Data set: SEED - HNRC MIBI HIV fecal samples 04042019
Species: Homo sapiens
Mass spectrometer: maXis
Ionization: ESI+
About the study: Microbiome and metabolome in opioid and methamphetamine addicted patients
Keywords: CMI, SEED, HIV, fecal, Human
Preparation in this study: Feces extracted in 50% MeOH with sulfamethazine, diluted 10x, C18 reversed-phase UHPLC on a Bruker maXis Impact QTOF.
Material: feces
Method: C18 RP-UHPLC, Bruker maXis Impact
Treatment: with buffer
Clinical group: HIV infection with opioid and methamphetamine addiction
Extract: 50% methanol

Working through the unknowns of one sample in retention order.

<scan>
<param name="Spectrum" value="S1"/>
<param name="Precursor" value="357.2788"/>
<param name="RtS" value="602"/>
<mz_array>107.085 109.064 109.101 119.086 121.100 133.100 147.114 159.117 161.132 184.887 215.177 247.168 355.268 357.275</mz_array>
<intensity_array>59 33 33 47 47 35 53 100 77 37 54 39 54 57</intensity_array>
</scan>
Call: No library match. No formula scored well. Low-mass fragments fit 161.132 C12H17+, 121.100 C9H13+, 119.086 C9H11+, 109.101 C8H13+, 109.064 C7H9O+, 107.085 C8H11+.

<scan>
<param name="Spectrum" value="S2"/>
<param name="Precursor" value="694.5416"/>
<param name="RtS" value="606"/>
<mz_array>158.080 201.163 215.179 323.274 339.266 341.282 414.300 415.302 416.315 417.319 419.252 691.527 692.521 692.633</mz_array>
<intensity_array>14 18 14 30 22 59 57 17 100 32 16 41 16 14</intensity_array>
<assignment>"C7H12NO3+" "C15H21+" "C16H23+" "" "C24H35O+" "C24H37O+" "C26H40NO3+" "" "C26H42NO3+" "" "" "" "" ""</assignment>
</scan>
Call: C44H72NO5+; most likely C44H71NO5 as [M+H]+. No structure assigned. Likely class: Steroids and steroid derivatives.
Candidates for C44H71NO5 [M+H]+, with the chance of each: 0.52 CCC=CCC=CCC=CCCCCCCCC(=O)OC1CCC2(C)C(CCC3C2CCC2(C)C(C(C)CCC(=O)NCC(=O)O)CCC32)C1 | 0.48 not listed

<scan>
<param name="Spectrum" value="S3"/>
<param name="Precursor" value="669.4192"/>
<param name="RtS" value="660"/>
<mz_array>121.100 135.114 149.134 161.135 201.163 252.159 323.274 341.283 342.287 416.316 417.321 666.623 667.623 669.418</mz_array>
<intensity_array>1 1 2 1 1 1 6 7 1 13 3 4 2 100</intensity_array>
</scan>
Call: Ion formula probably C34H62NaO11+. This ion alone may not settle the call.

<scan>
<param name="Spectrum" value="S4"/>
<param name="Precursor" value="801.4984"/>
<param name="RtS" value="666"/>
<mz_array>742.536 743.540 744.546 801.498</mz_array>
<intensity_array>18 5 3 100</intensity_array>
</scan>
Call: Ion formula probably C40H74NaO14+. This ion alone may not settle the call.
